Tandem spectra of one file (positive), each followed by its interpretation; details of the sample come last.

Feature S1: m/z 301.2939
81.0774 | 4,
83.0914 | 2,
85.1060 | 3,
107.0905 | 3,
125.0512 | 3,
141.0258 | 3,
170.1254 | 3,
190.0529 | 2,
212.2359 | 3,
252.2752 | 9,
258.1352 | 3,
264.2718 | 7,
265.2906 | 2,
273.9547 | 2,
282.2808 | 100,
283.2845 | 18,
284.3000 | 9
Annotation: Ion formula probably C18H38NO2+. What was isolated is the M+1 isotope of that ion. Estimated probability 0.62. RT = 5.5 min

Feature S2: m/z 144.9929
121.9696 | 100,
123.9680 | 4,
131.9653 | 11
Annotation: Reads as inorganic or metal-containing ion. Estimated probability 0.80. RT = 9.3 min

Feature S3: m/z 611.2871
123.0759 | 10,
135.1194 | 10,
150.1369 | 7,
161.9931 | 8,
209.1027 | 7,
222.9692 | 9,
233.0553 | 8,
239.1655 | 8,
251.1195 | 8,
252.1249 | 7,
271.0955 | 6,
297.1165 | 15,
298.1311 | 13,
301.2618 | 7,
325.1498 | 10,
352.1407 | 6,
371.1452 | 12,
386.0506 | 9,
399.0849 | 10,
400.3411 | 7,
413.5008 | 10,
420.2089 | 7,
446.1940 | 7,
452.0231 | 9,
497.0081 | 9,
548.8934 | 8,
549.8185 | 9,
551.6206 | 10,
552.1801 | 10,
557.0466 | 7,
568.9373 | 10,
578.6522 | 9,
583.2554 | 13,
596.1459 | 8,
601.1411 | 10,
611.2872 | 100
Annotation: Ion formula probably C35H39N4O6+. This scan alone may not settle the call. RT = 5.4 min

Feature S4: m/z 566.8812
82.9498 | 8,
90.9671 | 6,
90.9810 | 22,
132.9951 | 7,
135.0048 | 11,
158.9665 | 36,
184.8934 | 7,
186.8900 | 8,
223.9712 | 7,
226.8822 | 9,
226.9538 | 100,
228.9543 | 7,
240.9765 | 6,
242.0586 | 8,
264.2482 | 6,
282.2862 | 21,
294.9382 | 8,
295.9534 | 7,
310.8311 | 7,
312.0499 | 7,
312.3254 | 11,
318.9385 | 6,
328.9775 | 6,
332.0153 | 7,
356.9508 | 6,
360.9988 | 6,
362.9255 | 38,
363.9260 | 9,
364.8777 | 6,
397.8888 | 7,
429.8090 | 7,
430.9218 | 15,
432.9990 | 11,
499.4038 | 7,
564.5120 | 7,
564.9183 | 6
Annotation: Reads as inorganic or metal-containing ion. This scan alone may not settle the call. Estimated probability 0.72. RT = 9.7 min

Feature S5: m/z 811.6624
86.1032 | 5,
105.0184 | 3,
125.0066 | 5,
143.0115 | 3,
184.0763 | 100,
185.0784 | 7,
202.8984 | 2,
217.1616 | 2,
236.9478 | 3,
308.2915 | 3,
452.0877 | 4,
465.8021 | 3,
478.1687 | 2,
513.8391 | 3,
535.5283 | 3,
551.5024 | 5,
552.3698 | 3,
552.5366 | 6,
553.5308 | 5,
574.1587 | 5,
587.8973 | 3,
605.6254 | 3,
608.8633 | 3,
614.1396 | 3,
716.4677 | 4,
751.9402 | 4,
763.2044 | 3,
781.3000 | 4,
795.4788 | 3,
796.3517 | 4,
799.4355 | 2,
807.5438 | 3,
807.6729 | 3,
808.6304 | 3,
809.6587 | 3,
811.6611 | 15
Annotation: C47H92N2O6P+; most likely C47H91N2O6P as [M+H]+. No structure assigned. This scan alone may not settle the call. Estimated probability 0.71. RT = 6.8 min.
Peaks: 552.5366 = C35H70NO3+; 184.0763 = C12H10NO+

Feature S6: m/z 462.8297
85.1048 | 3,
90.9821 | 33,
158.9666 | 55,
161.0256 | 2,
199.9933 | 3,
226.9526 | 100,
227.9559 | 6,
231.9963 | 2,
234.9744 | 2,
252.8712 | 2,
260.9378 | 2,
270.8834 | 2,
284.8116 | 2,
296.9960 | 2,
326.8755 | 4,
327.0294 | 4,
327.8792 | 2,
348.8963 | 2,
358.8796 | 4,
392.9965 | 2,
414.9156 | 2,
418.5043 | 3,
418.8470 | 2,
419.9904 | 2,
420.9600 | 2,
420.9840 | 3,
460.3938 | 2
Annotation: Reads as inorganic or metal-containing ion. Estimated probability 0.80. RT = 9.6 min

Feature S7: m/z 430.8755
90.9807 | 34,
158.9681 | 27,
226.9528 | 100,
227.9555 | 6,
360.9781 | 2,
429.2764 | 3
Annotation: Reads as inorganic or metal-containing ion. Estimated probability 0.80. RT = 10.4 min

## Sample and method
Species: Homo sapiens
MS platform: impact
Sample metadata: method: C18 reverse phase, ESI positive, Maxis Impact HD; material: feces; time: day 2; extract: ethanol-water (9:1); clinical group: healthy
Data set: Malawi Legume Study
MassIVE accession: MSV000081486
